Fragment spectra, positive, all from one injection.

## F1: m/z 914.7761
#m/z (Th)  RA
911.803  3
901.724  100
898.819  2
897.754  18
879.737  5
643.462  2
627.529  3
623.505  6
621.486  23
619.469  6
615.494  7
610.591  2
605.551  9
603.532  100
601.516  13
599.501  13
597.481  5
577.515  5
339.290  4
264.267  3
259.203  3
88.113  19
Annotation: Ion formula C57H104NO7+; adduct and structure open. Likely class: Glycerolipids. (p = 0.94). Retention time: 602 s.
Annotated peaks: 577.515 = C37H69O4+; 599.501 = C39H67O4+; 601.516 = C39H69O4+; 603.532 = C39H71O4+; 615.494 = C39H67O5+; 879.737 = C57H99O6+ loss of H2O + NH3; 897.754 = C57H101O7+ loss of NH3

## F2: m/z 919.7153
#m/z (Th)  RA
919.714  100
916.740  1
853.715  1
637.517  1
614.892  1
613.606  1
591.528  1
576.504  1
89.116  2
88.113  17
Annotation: Ion formula C57H100KO6+; adduct and structure open. This ion alone may not settle the call. Retention time: 620 s.

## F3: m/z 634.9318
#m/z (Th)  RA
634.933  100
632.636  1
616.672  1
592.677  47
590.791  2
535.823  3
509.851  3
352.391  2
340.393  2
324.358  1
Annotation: Likely inorganic or metal-containing ion. (p = 0.65). Retention time: 664 s.

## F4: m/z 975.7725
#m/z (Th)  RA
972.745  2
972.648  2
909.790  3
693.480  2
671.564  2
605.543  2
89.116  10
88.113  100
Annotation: Tentative composition C61H108KO6+. This ion alone may not settle the call. Retention time: 648 s.

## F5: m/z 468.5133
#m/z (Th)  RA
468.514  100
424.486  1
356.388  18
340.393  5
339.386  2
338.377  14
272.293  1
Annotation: C31H66NO+; most likely C31H66NO as [M]+. No structure assigned. (p = 0.86). Retention time: 600 s.
Annotated peaks: 272.293 = C17H38NO+ loss of C14H28; 338.377 = C23H48N+ loss of C8H18O; 340.393 = C23H50N+ loss of C8H16O; 356.388 = C23H50NO+ loss of C8H16; 424.486 = C29H62N+ loss of C2H4O; 468.514 = C31H66NO+ (precursor)

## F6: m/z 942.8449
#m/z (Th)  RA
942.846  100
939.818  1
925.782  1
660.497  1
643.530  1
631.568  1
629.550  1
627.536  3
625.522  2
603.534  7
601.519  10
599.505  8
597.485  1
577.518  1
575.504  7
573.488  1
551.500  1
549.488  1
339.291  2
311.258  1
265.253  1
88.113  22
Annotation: Tentative composition C60H112NO6+. (p = 0.57). Retention time: 617 s.
Annotated peaks: 311.258 = C19H35O3+; 573.488 = C37H65O4+; 575.504 = C37H67O4+; 577.518 = C37H69O4+; 599.505 = C39H67O4+; 601.519 = C39H69O4+; 603.534 = C39H71O4+; 627.536 = C41H71O4+; 629.550 = C41H73O4+; 942.846 = C60H112NO6+ (precursor)

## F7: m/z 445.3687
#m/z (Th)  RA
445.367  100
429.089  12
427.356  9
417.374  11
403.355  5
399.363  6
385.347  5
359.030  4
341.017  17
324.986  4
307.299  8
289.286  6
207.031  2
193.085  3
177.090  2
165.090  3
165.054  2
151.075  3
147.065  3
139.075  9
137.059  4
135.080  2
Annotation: Likely siloxane background ion. (p = 0.95). Retention time: 680 s.

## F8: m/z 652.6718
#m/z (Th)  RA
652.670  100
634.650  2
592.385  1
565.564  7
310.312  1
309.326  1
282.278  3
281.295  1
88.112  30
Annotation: Formula candidates: C41H86N3O2+, score 0.12. By mass alone: 88.112 C5H14N+. Retention time: 673 s.

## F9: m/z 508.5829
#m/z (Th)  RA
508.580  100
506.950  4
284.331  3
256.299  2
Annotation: Tentative composition C35H74N+. Likely class: Organonitrogen compounds. (p = 0.87). Retention time: 603 s.
Ranked candidates: N-hexadecyl-N-methyloctadecan-1-amine, CCCCCCCCCCCCCCCCCCN(C)CCCCCCCCCCCCCCCC as [M+H]+ (0.33); heptadecyl-hexadecyl-dimethylazanium, CCCCCCCCCCCCCCCCC[N+](C)(C)CCCCCCCCCCCCCCCC as [M]+ (0.04); something else (0.63)
Annotated peaks: 256.299 = C17H38N+; 284.331 = C19H42N+; 508.580 = C35H74N+ (precursor)

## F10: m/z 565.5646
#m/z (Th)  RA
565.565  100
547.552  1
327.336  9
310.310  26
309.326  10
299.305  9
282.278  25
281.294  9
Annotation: [M+H]+ of C36H72N2O2; a weak lead is N-[2-(hexadecanoylamino)ethyl]octadecanamide, CCCCCCCCCCCCCCCCCC(=O)NCCNC(=O)CCCCCCCCCCCCCCC or something close to it. Likely class: Fatty Acyls. (p = 0.52). Retention time: 672 s.
Ranked candidates for C36H72N2O2 [M+H]+: N-[2-(hexadecanoylamino)ethyl]octadecanamide, CCCCCCCCCCCCCCCCCC(=O)NCCNC(=O)CCCCCCCCCCCCCCC (0.43); something else (0.57)
Annotated peaks: 281.294 = C18H37N2+; 282.278 = C18H36NO+; 299.305 = C18H39N2O+; 309.326 = C20H41N2+; 310.310 = C20H40NO+; 327.336 = C20H43N2O+; 547.552 = C36H71N2O+ loss of H2O; 565.565 = C36H73N2O2+ (precursor)

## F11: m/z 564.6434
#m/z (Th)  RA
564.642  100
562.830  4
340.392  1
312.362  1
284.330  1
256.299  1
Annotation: Ion formula C39H82N+; adduct and structure open. Retention time: 647 s.

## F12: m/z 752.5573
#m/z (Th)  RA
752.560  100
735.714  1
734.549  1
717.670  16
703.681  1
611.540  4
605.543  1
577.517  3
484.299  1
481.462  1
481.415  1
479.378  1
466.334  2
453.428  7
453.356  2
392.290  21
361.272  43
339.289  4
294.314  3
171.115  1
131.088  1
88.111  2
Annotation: Likely the lipid PE O-38:5 (C43H78NO7P, [M+H]+). (p = 0.89). Retention time: 598 s.
Annotated peaks: 88.111 = C5H14N+; 294.314 = C20H40N+; 339.289 = C21H39O3+; 361.272 = C23H37O3+; 392.290 = C20H43NO4P+; 453.428 = C29H57O3+; 577.517 = C37H69O4+ loss of C6H10NO3P; 611.540 = C41H71O3+ loss of C2H8NO4P; 752.560 = C43H79NO7P+ (precursor)

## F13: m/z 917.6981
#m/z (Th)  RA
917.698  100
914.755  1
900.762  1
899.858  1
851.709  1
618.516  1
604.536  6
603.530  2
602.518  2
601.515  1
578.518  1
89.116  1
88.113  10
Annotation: Tentative composition C57H98KO6+. This ion alone may not settle the call. Retention time: 607 s.

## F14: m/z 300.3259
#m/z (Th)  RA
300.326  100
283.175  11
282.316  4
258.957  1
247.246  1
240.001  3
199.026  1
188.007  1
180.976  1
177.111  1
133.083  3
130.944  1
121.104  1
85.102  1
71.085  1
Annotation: Tentative composition C19H42NO+. Retention time: 687 s.

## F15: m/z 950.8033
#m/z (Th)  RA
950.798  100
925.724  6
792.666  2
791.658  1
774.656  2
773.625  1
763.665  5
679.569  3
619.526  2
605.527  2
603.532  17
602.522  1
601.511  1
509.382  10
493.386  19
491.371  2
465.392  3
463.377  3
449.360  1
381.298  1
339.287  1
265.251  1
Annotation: Tentative composition C61H106NO6+. What was isolated is the M+2 isotope of that ion. (p = 0.62). Retention time: 605 s.

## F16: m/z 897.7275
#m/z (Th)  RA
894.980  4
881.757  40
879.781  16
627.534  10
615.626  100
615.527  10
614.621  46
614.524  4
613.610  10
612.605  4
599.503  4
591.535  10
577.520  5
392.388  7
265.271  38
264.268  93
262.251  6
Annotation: Tentative composition C55H102KO6+. This ion alone may not settle the call. Retention time: 638 s.

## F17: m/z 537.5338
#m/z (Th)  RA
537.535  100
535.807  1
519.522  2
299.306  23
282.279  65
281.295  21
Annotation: [M+H]+ of C34H68N2O2; a weak lead is N-[2-(hexadecanoylamino)ethyl]hexadecanamide, CCCCCCCCCCCCCCCC(=O)NCCNC(=O)CCCCCCCCCCCCCCC or something close to it. Likely class: Fatty Acyls. (p = 0.51). Retention time: 669 s.
Ranked candidates for C34H68N2O2 [M+H]+: N-[2-(hexadecanoylamino)ethyl]hexadecanamide, CCCCCCCCCCCCCCCC(=O)NCCNC(=O)CCCCCCCCCCCCCCC (0.42); 2-hexyl-N-[2-(2-hexyldecanoylamino)ethyl]decanamide, CCCCCCCCC(CCCCCC)C(=O)NCCNC(=O)C(CCCCCC)CCCCCCCC (0.04); something else (0.54)
Annotated peaks: 281.295 = C18H37N2+; 282.279 = C18H36NO+; 299.306 = C18H39N2O+; 537.535 = C34H69N2O2+ (precursor)

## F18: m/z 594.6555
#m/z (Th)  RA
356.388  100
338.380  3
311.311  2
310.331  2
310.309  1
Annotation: Tentative composition C40H84NO+. (p = 0.66). Retention time: 682 s.
Annotated peaks: 356.388 = C23H50NO+

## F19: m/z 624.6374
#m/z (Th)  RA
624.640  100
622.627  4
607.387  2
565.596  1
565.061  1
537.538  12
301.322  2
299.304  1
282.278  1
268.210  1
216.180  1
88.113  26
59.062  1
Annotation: Formula candidates: C39H82N3O2+, score 0.10. By mass alone: 88.113 C5H14N+. Retention time: 670 s.

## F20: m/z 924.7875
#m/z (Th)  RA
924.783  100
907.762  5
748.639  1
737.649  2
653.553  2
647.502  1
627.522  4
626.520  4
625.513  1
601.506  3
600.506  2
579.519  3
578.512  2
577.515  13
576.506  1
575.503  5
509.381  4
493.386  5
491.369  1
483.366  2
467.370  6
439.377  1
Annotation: Tentative composition C59H104NO6+. Likely class: Glycerolipids. What was isolated is the M+2 isotope of that ion. (p = 0.89). Retention time: 605 s.

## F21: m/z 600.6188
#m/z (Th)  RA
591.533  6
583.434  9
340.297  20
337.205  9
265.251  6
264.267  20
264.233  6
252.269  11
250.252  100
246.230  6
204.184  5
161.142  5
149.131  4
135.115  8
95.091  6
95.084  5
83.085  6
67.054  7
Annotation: By mass alone: 83.085 C6H11+, 67.054 C5H7+. Retention time: 642 s.

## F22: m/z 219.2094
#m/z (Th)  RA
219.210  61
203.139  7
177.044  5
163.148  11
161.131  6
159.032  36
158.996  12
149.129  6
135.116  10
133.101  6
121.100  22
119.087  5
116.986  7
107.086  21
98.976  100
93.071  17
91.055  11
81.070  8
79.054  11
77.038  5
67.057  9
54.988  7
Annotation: Tentative composition C16H27+. Retention time: 644 s.

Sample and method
Species: Homo sapiens
Sample: time: 24 h; genotype: GCKR wild type overexpression; material: cells; medium: delipidated serum DMEM; strain: Huh7 Lok cell line; treatment: oleic acid; dose: 200 uM; method: QTOF positive mode
Title: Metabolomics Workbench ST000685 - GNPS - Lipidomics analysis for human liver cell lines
Tags: Metabolomics Workbench, ST000685, MS analysis
